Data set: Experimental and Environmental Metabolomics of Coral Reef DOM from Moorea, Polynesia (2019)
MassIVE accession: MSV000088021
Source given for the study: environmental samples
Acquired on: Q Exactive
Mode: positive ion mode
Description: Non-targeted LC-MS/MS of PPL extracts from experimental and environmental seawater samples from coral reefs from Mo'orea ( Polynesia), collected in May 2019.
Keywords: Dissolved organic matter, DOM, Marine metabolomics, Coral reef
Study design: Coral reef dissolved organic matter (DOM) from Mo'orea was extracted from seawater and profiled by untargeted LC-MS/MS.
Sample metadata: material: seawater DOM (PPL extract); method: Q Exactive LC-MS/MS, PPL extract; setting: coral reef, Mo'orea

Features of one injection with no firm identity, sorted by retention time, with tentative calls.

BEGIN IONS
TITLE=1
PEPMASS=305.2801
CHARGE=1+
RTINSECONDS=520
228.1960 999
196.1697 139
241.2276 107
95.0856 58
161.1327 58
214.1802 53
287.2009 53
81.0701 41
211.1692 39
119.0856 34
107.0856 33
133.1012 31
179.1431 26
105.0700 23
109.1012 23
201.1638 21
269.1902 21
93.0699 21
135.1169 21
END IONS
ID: Ranked ion formulas (unconfirmed): C16H37N2O3+ 0.23. Low-mass fragments fit 95.0856 C7H11+.

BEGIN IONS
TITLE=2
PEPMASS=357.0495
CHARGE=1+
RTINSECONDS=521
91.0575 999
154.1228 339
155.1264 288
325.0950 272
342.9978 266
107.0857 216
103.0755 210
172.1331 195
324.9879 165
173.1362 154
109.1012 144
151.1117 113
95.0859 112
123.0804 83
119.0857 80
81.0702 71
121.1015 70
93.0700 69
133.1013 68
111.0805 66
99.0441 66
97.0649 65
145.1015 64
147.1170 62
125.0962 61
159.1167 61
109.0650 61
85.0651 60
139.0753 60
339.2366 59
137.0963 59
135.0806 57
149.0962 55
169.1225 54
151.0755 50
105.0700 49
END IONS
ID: Low-mass fragments fit 154.1228 C9H16NO+, 151.1117 C10H15O+, 149.0962 C10H13O+, 147.1170 C11H15+, 145.1015 C11H13+, 137.0963 C9H13O+, 135.0806 C9H11O+, 125.0962 C8H13O+, 119.0857 C9H11+, 111.0805 C7H11O+, 109.1012 C8H13+, 109.0650 C7H9O+, 107.0857 C8H11+, 103.0755 C5H11O2+, 99.0441 C5H7O2+, 97.0649 C6H9O+, 95.0859 C7H11+, 93.0700 C7H9+, 85.0651 C5H9O+, 81.0702 C6H9+.

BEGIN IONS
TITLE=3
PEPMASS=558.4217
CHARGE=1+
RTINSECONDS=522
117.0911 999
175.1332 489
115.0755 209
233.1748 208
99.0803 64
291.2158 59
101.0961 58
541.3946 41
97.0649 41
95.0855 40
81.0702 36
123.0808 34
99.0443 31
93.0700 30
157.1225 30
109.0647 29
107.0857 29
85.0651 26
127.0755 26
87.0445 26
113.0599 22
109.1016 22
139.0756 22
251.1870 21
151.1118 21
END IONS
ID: Tentatively PPG (9), CC(O)COC(C)COC(C)COC(C)COC(C)COC(C)COC(C)COC(C)COC(C)CO (C27H56O10, [M+NH4]+).
Peak assignments: 95.0855 C7H11+; 97.0649 C6H9O+; 99.0803 C6H11O+; 101.0961 C6H13O+; 115.0755 C6H11O2+; 117.0911 C6H13O2+; 175.1332 C9H19O3+; 233.1748 C12H25O4+; 541.3946 C27H57O10+
Ranked candidates for C27H56O10 [M+NH4]+: 0.65 PPG (9), CC(O)COC(C)COC(C)COC(C)COC(C)COC(C)COC(C)COC(C)COC(C)CO; 0.35 not listed

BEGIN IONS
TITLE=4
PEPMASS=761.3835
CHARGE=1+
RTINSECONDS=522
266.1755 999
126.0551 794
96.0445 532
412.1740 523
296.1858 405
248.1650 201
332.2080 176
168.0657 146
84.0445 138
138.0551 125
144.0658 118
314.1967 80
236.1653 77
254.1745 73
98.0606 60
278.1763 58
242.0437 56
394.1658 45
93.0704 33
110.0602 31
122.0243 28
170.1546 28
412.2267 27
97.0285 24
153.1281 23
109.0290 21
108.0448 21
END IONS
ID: Low-mass fragments fit 168.0657 C8H10NO3+, 144.0658 C6H10NO3+, 138.0551 C7H8NO2+, 126.0551 C6H8NO2+, 98.0606 C5H8NO+, 96.0445 C5H6NO+, 84.0445 C4H6NO+.

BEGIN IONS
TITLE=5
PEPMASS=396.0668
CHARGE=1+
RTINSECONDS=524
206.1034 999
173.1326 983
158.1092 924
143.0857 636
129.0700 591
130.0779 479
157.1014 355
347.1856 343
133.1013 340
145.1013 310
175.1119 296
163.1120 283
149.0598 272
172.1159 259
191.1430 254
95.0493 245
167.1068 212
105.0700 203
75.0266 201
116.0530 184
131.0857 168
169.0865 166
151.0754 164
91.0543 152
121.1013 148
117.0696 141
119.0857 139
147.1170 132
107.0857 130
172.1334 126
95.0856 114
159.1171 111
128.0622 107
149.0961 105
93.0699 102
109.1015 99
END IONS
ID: Low-mass fragments fit 173.1326 C13H17+, 172.1334 C9H18NO2+, 169.0865 C9H13O3+, 167.1068 C10H15O2+, 163.1120 C11H15O+, 159.1171 C12H15+, 157.1014 C12H13+, 151.0754 C9H11O2+, 149.0961 C10H13O+, 147.1170 C11H15+, 145.1013 C11H13+, 143.0857 C11H11+, 131.0857 C10H11+, 129.0700 C10H9+, 119.0857 C9H11+, 117.0696 C9H9+, 109.1015 C8H13+, 107.0857 C8H11+, 105.0700 C8H9+, 95.0856 C7H11+, 95.0493 C6H7O+, 93.0699 C7H9+, 91.0543 C7H7+. Often a marker: 91.0543 (benzyl or tropylium); isomers are possible.

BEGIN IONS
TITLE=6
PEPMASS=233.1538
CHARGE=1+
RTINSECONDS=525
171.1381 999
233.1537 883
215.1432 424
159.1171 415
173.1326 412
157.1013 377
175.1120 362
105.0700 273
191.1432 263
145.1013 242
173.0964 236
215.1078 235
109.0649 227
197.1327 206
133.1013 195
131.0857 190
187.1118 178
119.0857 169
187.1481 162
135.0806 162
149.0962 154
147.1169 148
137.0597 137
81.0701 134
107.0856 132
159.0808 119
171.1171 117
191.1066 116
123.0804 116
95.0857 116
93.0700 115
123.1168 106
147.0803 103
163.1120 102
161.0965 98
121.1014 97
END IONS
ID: The ion is C15H21O2+.
Peak assignments: 81.0701 C6H9+; 93.0700 C7H9+; 95.0857 C7H11+; 105.0700 C8H9+; 107.0856 C8H11+; 109.0649 C7H9O+; 119.0857 C9H11+; 123.1168 C9H15+; 131.0857 C10H11+; 135.0806 C9H11O+; 137.0597 C8H9O2+; 145.1013 C11H13+; 147.0803 C10H11O+; 147.1169 C11H15+; 149.0962 C10H13O+; 157.1013 C12H13+; 159.0808 C11H11O+; 159.1171 C12H15+; 161.0965 C11H13O+; 163.1120 C11H15O+; 171.1171 C13H15+; 173.0964 C12H13O+; 173.1326 C13H17+; 175.1120 C12H15O+; 187.1118 C13H15O+; 187.1481 C14H19+; 191.1066 C12H15O2+; 191.1432 C13H19O+; 197.1327 C15H17+; 215.1432 C15H19O+; 233.1537 C15H21O2+ precursor

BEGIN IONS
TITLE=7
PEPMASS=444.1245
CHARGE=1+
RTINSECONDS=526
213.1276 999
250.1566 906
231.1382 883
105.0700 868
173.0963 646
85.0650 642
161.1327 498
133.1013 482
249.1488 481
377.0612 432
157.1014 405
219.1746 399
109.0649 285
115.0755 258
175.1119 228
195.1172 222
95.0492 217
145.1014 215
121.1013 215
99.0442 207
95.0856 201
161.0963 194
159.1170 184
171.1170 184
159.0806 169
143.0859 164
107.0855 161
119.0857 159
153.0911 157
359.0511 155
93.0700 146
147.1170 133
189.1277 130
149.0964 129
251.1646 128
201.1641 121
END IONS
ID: Ranked ion formulas (unconfirmed): C17H22N3O11+ 0.27. Low-mass fragments fit 171.1170 C13H15+, 161.1327 C12H17+, 159.1170 C12H15+, 157.1014 C12H13+, 153.0911 C9H13O2+, 149.0964 C10H13O+, 147.1170 C11H15+, 145.1014 C11H13+, 143.0859 C11H11+, 119.0857 C9H11+, 115.0755 C6H11O2+, 109.0649 C7H9O+, 107.0855 C8H11+, 105.0700 C8H9+, 99.0442 C5H7O2+, 95.0856 C7H11+, 95.0492 C6H7O+, 93.0700 C7H9+, 85.0650 C5H9O+.

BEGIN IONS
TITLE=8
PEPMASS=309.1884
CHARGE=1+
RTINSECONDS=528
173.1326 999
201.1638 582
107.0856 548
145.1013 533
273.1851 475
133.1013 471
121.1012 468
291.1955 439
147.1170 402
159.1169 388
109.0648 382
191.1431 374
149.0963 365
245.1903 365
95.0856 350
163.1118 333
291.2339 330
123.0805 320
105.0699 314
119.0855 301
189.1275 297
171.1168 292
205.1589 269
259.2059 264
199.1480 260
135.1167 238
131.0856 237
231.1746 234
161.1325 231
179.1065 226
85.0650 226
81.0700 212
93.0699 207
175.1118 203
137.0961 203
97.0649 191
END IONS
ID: Ranked ion formulas (unconfirmed): C18H29O2S+ 0.34. Low-mass fragments fit 173.1326 C13H17+, 163.1118 C11H15O+, 161.1325 C12H17+, 159.1169 C12H15+, 149.0963 C10H13O+, 147.1170 C11H15+, 145.1013 C11H13+, 137.0961 C9H13O+, 135.1167 C10H15+, 131.0856 C10H11+, 119.0855 C9H11+, 109.0648 C7H9O+, 107.0856 C8H11+, 105.0699 C8H9+, 97.0649 C6H9O+, 95.0856 C7H11+, 93.0699 C7H9+, 85.0650 C5H9O+, 81.0700 C6H9+.

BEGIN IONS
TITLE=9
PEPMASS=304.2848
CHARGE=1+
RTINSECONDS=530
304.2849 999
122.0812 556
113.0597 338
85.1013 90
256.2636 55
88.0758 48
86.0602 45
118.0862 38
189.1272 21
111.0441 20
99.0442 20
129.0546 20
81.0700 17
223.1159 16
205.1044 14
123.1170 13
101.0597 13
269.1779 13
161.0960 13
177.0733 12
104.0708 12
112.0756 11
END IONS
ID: Best ion formula, uncertain: C17H38NO3+.
Peak assignments: 85.1013 C6H13+; 86.0602 C4H8NO+; 88.0758 C4H10NO+; 113.0597 C6H9O2+; 118.0862 C5H12NO2+; 122.0812 C4H12NO3+; 256.2636 C16H34NO+; 304.2849 C17H38NO3+ precursor
Ranked candidates for C17H37NO3 [M+H]+: 0.44 N,N-bis(2-hydroxyethyl)tridecan-1-amine oxide, CCCCCCCCCCCCC[N+]([O-])(CCO)CCO; 0.56 not listed

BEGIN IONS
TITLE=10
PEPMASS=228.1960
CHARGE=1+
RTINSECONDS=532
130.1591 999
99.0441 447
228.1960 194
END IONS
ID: Likely formula C13H25NO2 ([M+H]+, ion C13H26NO2+).
Peak assignments: 99.0441 C5H7O2+; 130.1591 C8H20N+; 228.1960 C13H26NO2+ precursor
Ranked candidates for C13H25NO2 [M+H]+: 0.35 N-octyl-4-oxopentanamide, CCCCCCCCNC(=O)CCC(C)=O; 0.65 not listed

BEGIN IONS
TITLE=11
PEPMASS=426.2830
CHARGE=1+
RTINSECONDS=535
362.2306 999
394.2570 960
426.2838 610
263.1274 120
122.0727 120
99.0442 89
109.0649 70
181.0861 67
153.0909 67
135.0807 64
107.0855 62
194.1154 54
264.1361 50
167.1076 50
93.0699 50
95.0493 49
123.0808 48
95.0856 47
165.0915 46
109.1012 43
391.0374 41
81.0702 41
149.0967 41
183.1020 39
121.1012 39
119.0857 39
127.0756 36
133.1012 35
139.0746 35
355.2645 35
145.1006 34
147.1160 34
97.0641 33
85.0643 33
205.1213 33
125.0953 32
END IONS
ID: Best ion formula, uncertain: C21H41NNaO6+.
Peak assignments: 81.0702 C6H9+; 93.0699 C7H9+; 95.0493 C6H7O+; 95.0856 C7H11+; 99.0442 C5H7O2+; 107.0855 C8H11+; 109.0649 C7H9O+; 109.1012 C8H13+; 122.0727 C8H10O+•; 135.0807 C9H11O+; 149.0967 C10H13O+; 153.0909 C9H13O2+; 165.0915 C10H13O2+; 167.1076 C10H15O2+; 181.0861 C10H13O3+; 194.1154 C9H17NNaO2+; 394.2570 C20H37NNaO5+; 426.2838 C21H41NNaO6+ precursor

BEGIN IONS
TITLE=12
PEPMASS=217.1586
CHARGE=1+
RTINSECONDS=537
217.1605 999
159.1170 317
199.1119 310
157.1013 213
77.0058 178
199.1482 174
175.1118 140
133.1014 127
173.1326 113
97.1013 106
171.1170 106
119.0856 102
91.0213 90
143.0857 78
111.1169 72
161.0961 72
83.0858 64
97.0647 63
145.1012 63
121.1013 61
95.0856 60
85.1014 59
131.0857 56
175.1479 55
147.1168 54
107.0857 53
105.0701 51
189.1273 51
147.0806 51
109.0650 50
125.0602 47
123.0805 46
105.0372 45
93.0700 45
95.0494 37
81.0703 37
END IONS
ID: Precursor loses H2O to 199.1482, C3H6 to 175.1118, C2H6O to 171.1170, C4H8 to 161.0961. Low-mass fragments fit 173.1326 C13H17+, 171.1170 C13H15+, 159.1170 C12H15+, 157.1013 C12H13+, 147.1168 C11H15+, 145.1012 C11H13+, 143.0857 C11H11+, 131.0857 C10H11+, 119.0856 C9H11+, 111.1169 C8H15+, 109.0650 C7H9O+, 107.0857 C8H11+, 105.0701 C8H9+, 97.1013 C7H13+, 97.0647 C6H9O+, 95.0856 C7H11+, 95.0494 C6H7O+, 93.0700 C7H9+, 85.1014 C6H13+, 83.0858 C6H11+, 81.0703 C6H9+.

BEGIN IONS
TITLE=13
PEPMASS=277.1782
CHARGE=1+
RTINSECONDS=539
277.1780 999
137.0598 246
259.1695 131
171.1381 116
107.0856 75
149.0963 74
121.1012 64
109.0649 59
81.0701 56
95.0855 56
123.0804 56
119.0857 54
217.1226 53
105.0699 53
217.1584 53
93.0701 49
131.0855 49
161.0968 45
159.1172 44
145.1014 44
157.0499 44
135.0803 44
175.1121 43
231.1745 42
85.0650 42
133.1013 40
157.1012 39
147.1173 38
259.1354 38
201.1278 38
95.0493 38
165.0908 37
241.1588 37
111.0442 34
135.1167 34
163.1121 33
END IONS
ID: Low-mass fragments fit 171.1381 C10H19O2+, 163.1121 C11H15O+, 157.1012 C12H13+, 149.0963 C10H13O+, 145.1014 C11H13+, 137.0598 C8H9O2+, 135.1167 C10H15+, 135.0803 C9H11O+, 131.0855 C10H11+, 119.0857 C9H11+, 111.0442 C6H7O2+, 109.0649 C7H9O+, 107.0856 C8H11+, 105.0699 C8H9+, 95.0855 C7H11+, 95.0493 C6H7O+, 93.0701 C7H9+, 85.0650 C5H9O+, 81.0701 C6H9+.

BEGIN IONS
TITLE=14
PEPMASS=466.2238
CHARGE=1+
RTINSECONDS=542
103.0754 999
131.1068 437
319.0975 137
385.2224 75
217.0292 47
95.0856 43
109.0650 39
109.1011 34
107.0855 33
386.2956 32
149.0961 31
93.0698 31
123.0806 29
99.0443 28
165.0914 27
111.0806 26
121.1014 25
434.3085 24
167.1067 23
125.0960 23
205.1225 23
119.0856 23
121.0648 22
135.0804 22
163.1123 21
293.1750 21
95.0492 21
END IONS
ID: Ranked ion formulas (unconfirmed): C27H32NO6+ 0.09. Low-mass fragments fit 131.1068 C7H15O2+, 103.0754 C5H11O2+.

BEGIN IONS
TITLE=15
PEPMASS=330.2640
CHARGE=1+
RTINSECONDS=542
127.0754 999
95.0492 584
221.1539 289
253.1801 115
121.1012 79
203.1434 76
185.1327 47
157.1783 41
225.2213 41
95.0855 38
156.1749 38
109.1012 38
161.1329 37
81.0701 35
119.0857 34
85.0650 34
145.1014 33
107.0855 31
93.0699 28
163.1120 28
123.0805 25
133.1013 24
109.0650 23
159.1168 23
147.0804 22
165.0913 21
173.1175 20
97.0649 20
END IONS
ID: Likely formula C18H32O4 ([M+NH4]+, ion C18H36NO4+).
Peak assignments: 95.0492 C6H7O+; 127.0754 C7H11O2+; 225.2213 C15H29O+; 253.1801 C15H25O3+

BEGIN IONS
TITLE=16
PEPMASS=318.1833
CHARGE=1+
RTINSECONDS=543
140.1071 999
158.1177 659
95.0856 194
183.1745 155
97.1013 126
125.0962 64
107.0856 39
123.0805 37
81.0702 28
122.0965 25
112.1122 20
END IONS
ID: Best ion formula, uncertain: C17H29KNO2+. This ion alone may not settle the call.
Peak assignments: 95.0856 C7H11+; 97.1013 C7H13+; 125.0962 C8H13O+; 140.1071 C8H14NO+; 158.1177 C8H16NO2+; 183.1745 C12H23O+
